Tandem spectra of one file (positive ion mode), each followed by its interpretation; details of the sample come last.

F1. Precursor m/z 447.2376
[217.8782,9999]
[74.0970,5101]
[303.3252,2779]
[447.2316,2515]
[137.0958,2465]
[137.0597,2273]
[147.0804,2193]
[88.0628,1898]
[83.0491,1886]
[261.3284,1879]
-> By mass alone: 137.0958 C9H13O+, 83.0491 C5H7O+. tR 6.4 min.

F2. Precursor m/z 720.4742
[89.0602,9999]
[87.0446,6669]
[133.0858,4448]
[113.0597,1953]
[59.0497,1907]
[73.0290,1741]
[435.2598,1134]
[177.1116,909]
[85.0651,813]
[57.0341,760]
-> Fragments: 133.0858 C6H13O3+, 113.0597 C6H9O2+, 89.0602 C4H9O2+, 87.0446 C4H7O2+. Tentative composition C33H70NO15+. tR 6.5 min.

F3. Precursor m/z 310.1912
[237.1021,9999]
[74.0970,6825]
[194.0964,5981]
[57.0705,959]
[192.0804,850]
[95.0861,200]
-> Assigned ions: 237.1021 C15H13N2O+, 194.0964 C14H12N+, 74.0970 C4H12N+, 57.0705 C4H9+. Tentative composition C19H24N3O+. tR 6.3 min.

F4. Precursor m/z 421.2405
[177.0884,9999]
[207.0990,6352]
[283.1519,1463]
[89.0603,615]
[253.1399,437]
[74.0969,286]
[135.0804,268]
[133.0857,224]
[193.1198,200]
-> Main product ions: 207.0990 C8H11N6O+, 177.0884 C7H9N6+, 89.0603 C4H9O2+. Likely COCOCN(COC)c1nc(N(COC)COC)nc(N(COC)COC)n1 (C16H32N6O7, [M+H]+). Likely class: Organonitrogen compounds. tR 6.6 min.
Possible structures for C16H32N6O7 [M+H]+ (probability): 0.74 COCOCN(COC)c1nc(N(COC)COC)nc(N(COC)COC)n1; 0.26 none of these

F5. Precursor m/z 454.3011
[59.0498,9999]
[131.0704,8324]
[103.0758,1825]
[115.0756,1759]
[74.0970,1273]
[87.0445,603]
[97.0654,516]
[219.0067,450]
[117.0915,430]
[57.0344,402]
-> Assigned ions: 131.0704 C6H11O3+, 115.0756 C6H11O2+, 103.0758 C5H11O2+, 97.0654 C6H9O+, 87.0445 C4H7O2+, 59.0498 C3H7O+. Tentative composition C21H44NO9+. tR 6.6 min.

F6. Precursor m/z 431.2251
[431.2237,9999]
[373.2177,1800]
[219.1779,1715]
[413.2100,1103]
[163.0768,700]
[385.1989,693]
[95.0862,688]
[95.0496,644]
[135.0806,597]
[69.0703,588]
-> By mass alone: 135.0806 C9H11O+, 95.0496 C6H7O+, 69.0703 C5H9+. tR 6.3 min.

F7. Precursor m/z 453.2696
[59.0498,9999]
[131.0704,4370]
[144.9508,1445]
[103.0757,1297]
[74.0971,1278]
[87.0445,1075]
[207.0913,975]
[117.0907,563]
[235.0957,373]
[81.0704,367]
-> Fragment formulas: 131.0704 C6H11O3+, 59.0498 C3H7O+. Tentative composition C21H41O10+. tR 6.5 min.

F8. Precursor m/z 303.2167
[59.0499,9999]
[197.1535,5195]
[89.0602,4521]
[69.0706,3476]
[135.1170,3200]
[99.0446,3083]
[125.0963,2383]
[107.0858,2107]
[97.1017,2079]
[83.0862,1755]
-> Peaks explained: 197.1535 C12H21O2+, 59.0499 C3H7O+. Tentative composition C16H31O5+. tR 6.6 min.
Possible structures for C16H30O5 [M+H]+ (probability): 0.10 C=CCCCCCCCC(=O)OCCOCCOCCO (in silico); 0.90 none of these

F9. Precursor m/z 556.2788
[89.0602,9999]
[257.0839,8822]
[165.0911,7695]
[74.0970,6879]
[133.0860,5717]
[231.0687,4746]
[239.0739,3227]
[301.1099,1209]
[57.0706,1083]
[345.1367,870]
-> Ranked ion formulas (unconfirmed): C24H46NO11S+, score 0.22. By mass alone: 133.0860 C6H13O3+, 89.0602 C4H9O2+. tR 6.3 min.

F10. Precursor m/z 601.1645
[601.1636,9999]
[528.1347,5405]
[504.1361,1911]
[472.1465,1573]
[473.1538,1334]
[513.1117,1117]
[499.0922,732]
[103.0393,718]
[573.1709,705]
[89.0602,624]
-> Neutral losses: CO to 573.1709. By mass alone: 103.0393 C4H7O3+, 89.0602 C4H9O2+. tR 6.4 min.

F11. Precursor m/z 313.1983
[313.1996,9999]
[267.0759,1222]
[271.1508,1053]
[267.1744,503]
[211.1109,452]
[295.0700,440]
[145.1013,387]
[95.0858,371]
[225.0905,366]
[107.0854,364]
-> The ion is C15H30NaO5+. This ion alone may not settle the call. tR 6.5 min.

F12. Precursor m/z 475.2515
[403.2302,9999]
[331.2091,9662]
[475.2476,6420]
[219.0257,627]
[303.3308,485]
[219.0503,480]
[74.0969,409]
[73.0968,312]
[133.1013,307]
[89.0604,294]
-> No confident match or formula. tR 6.5 min.

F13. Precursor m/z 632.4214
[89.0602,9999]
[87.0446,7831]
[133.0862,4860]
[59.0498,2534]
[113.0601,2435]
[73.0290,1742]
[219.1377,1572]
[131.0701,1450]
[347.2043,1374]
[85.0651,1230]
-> Main product ions: 133.0862 C6H13O3+, 89.0602 C4H9O2+, 87.0446 C4H7O2+, 59.0498 C3H7O+. C29H62NO13+; most likely C29H58O13 as [M+NH4]+. No structure assigned. tR 6.3 min.
Possible structures for C29H58O13 [M+NH4]+ (probability): 0.23 C=CCOCCOCCOCCOCCOCCOCCOCCOCCOCCOCCOCCOCCOCC; 0.77 none of these

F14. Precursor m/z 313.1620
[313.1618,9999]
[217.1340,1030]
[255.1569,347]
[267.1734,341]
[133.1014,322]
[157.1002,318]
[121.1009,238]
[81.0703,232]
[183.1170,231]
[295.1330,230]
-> By mass alone: 133.1014 C10H13+, 121.1009 C9H13+, 81.0703 C6H9+. tR 6.4 min.

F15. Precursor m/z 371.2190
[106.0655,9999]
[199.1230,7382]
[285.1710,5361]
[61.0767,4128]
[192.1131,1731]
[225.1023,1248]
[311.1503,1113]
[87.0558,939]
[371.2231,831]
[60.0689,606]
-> [M+H]+ of C19H26N6O2; best candidate, uncertain: CN(C)NC(=O)Nc1ccc(Cc2ccc(NC(=O)NN(C)C)cc2)cc1. Likely class: Benzene and substituted derivatives. tR 6.4 min.
Possible structures for C19H26N6O2 [M+H]+ (probability): 0.54 CN(C)NC(=O)Nc1ccc(Cc2ccc(NC(=O)NN(C)C)cc2)cc1; 0.05 CN(C)NC(=O)Nc1ccccc1Cc1ccccc1NC(=O)NN(C)C; 0.41 none of these

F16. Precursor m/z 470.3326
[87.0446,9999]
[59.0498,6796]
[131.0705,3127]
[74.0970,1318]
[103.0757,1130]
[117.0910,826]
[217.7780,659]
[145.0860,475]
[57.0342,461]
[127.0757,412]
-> Peaks explained: 131.0705 C6H11O3+, 87.0446 C4H7O2+, 59.0498 C3H7O+. C22H48NO9+; most likely C22H44O9 as [M+NH4]+. No structure assigned. tR 6.5 min.

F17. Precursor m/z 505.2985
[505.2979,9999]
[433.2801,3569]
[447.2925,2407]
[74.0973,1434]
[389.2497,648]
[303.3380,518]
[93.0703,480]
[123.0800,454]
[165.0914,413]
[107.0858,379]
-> C23H46NaO10+; most likely C23H46O10 as [M+Na]+. No structure assigned. tR 6.6 min.
Possible structures for C23H46O10 [M+Na]+ (probability): 0.34 CCCCCCCOCCOCCOCCOCCOCCOCCOCCOCC(=O)O; 0.32 CCCCCCOCCOCCOCCOCCOCCOCCOCCOCCC(=O)O; 0.34 none of these

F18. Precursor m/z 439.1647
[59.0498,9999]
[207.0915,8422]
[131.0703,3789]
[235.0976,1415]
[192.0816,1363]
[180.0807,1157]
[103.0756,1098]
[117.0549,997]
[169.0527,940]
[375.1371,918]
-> Main product ions: 207.0915 C14H11N2+, 59.0498 C3H7O+. C22H24ClN6O2+; most likely C22H23ClN6O2 as [M+H]+. No structure assigned. tR 6.4 min.
Possible structures for C22H23ClN6O2 [M+H]+ (probability): 0.07 CCCC(O)c1nc(Cl)c(CO)n1Cc1ccc(-c2ccccc2-c2nn[nH]n2)cc1; 0.03 CCC(O)Cc1nc(Cl)c(CO)n1Cc1ccc(-c2ccccc2-c2nn[nH]n2)cc1; 0.90 none of these

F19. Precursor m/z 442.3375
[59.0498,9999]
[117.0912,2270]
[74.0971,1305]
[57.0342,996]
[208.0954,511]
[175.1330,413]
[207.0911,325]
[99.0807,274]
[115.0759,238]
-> Fragments: 175.1330 C9H19O3+, 117.0912 C6H13O2+, 59.0498 C3H7O+, 57.0342 C3H5O+. Likely PPG (7), CC(O)COC(C)COC(C)COC(C)COC(C)COC(C)COC(C)CO (C21H44O8, [M+NH4]+). Likely class: Organooxygen compounds. tR 6.4 min.
Possible structures for C21H44O8 [M+NH4]+ (probability): 0.83 PPG (7), CC(O)COC(C)COC(C)COC(C)COC(C)COC(C)COC(C)CO; 0.03 CC(O)COCC(C)OCC(C)OCC(C)OCC(C)OCC(C)OCC(C)O; 0.14 none of these

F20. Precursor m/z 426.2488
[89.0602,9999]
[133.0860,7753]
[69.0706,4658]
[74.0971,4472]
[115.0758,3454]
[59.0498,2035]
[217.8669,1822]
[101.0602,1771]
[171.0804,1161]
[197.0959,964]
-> Tentative composition C22H36NO7+. tR 6.6 min.

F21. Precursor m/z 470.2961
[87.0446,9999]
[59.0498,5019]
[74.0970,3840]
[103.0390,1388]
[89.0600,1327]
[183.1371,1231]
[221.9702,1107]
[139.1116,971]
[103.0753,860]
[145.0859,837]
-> Main product ions: 103.0390 C4H7O3+, 87.0446 C4H7O2+, 74.0970 C4H12N+, 59.0498 C3H7O+. Tentative composition C21H44NO10+. tR 6.3 min.

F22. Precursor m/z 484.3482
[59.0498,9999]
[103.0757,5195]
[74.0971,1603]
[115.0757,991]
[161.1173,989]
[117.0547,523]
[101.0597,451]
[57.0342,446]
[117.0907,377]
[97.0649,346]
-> Fragment formulas: 161.1173 C8H17O3+, 115.0757 C6H11O2+, 103.0757 C5H11O2+, 59.0498 C3H7O+. Tentative composition C23H50NO9+. tR 6.5 min.

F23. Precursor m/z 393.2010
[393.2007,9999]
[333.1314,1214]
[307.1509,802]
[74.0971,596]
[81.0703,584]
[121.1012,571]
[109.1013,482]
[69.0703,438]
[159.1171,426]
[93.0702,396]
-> C19H26N6NaO2+; most likely C19H26N6O2 as [M+Na]+. No structure assigned. This ion alone may not settle the call. tR 6.4 min.

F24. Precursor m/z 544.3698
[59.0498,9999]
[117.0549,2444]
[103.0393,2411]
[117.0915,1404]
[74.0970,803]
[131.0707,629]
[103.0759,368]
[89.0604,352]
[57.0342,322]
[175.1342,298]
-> Peaks explained: 117.0915 C6H13O2+, 117.0549 C5H9O3+, 103.0393 C4H7O3+, 59.0498 C3H7O+. Tentative composition C25H54NO11+. tR 6.6 min.

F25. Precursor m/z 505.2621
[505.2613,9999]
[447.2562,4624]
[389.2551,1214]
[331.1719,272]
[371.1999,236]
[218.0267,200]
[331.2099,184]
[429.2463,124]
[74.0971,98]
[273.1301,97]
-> C22H42NaO11+; most likely C22H42O11 as [M+Na]+. No structure assigned. A better scan would help confirm this. tR 6.3 min.
Possible structures for C22H42O11 [M+Na]+ (probability): 0.34 C=CCOCCOCCOCCOCCOCCOCCOCCOCCOCCC(=O)O; 0.14 CCCCCC(=O)OCCOCCOCCOCCOCCOCCOCCOCC(=O)O; 0.06 O=C(O)CCOCCOCCOCCOCCOCCOCCOCCOC1CCCCO1; 0.46 none of these

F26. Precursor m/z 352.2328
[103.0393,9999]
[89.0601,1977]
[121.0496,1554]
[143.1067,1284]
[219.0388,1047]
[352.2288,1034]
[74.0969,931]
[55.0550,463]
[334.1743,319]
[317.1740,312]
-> Fragment formulas: 121.0496 C4H9O4+, 103.0393 C4H7O3+, 89.0601 C4H9O2+. C16H34NO7+; most likely C16H30O7 as [M+NH4]+. No structure assigned. tR 6.4 min.
Possible structures (probability): 0.47 CC(C)(C)OC(=O)COCCOCCOCC(=O)OC(C)(C)C as [M+NH4]+; 0.04 CC(C)(C)OCC(=O)OCCOCCOC(=O)COC(C)(C)C as [M+NH4]+; 0.03 CC(C)(C)OC(=O)COCCOCCOCCOCCOCCN as [M+H]+; 0.46 none of these

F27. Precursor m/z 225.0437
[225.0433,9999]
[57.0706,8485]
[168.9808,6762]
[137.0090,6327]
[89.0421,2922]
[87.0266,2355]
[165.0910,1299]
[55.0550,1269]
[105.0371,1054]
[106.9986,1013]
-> Main product ions: 168.9808 C4H9OS3+, 57.0706 C4H9+. Tentative composition C8H17OS3+. tR 6.4 min.
Possible structures for C8H16OS3 [M+H]+ (probability): 0.08 CC1(C)CS(=O)CC(C)(C)SS1 (in silico); 0.05 Foetisulfide A, CCC(C)SSCC=C[S+](C)[O-]; 0.04 CC1(C)CS(=O)C(C)(C)CSS1 (in silico); 0.03 CC1(C)CSSCC(C)(C)S1=O (in silico); 0.80 none of these

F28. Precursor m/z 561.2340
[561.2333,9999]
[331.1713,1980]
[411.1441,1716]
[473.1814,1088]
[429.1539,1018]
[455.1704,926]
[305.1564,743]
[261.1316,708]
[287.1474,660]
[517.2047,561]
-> No confident match or formula. tR 6.3 min.

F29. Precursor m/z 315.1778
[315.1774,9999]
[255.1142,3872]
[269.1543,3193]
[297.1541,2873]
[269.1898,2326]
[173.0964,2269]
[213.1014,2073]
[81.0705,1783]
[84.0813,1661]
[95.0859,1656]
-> Likely calcium adduct ion: CaC14H31N2OS+. tR 6.5 min.

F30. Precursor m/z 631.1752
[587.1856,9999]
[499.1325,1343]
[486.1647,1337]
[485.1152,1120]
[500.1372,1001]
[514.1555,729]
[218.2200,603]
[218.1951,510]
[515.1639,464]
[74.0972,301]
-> Ranked ion formulas (unconfirmed): C27H32N2NaO14+, score 0.40. Neutral losses: CO2 to 587.1856, C5H8O4 to 499.1325. tR 6.6 min.

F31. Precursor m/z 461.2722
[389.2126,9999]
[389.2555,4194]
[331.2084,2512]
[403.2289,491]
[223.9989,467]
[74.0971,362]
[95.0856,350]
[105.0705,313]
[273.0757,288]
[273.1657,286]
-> The ion is C21H42NaO9+. This ion alone may not settle the call. tR 6.3 min.

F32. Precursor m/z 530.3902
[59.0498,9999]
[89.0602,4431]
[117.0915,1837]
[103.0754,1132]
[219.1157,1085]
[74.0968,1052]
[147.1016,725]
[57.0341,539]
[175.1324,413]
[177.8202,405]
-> Fragment formulas: 147.1016 C7H15O3+, 117.0915 C6H13O2+, 103.0754 C5H11O2+, 89.0602 C4H9O2+, 59.0498 C3H7O+, 57.0341 C3H5O+. C25H56NO10+; most likely C25H52O10 as [M+NH4]+. No structure assigned. tR 6.4 min.
Possible structures for C25H52O10 [M+NH4]+ (probability): 0.10 CC(CO)OCC(C)OCC(C)OCC(C)OCC(C)OCC(C)OCC(C)OCCOCCO (in silico); 0.03 COCC(O)COC(C)COC(C)COC(C)COC(C)COC(C)COC(C)COC(C)CO; 0.87 none of these

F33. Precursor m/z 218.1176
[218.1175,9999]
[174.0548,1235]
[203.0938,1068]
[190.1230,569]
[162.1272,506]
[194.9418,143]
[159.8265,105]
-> Assigned ions: 190.1230 C12H16NO+, 174.0548 C10H8NO2+, 162.1272 C11H16N+. Likely 7-(diethylamino)-1-benzopyran-2-one, CCN(CC)c1ccc2ccc(=O)oc2c1 (C13H15NO2, [M+H]+). Likely class: Coumarins and derivatives. tR 6.3 min.
Possible structures for C13H15NO2 [M+H]+ (probability): 0.77 7-(diethylamino)-1-benzopyran-2-one, CCN(CC)c1ccc2ccc(=O)oc2c1; 0.23 none of these

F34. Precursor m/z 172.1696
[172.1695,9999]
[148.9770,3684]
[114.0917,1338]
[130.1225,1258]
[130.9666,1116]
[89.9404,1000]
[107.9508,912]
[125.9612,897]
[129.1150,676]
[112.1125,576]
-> Tentative composition C10H22NO+. tR 6.3 min.

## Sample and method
Source given for the study: environmental samples
Mass spectrometer: Q Exactive HF
Preparation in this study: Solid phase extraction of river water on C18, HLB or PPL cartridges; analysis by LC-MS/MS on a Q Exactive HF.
Extract: PPL solid phase extraction
Material: river water dissolved organic matter
Title: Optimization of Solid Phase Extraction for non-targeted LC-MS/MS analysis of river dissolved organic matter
Keywords: DOM, River, Non-targeted metabolomics, SPE, LC-MS/MS
Repository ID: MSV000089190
